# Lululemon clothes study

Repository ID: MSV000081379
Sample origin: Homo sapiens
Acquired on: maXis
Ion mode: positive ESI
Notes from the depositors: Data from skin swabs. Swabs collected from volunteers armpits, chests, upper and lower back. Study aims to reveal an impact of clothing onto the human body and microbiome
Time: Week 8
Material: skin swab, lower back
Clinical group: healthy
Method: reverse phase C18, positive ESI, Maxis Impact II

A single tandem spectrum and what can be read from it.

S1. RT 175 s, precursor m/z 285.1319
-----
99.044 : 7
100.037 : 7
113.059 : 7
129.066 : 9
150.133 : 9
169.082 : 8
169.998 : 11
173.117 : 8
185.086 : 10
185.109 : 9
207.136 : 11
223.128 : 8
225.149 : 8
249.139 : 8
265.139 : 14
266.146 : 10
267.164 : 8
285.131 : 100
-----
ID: Ion formula probably C14H21O6+. This ion alone may not settle the call.
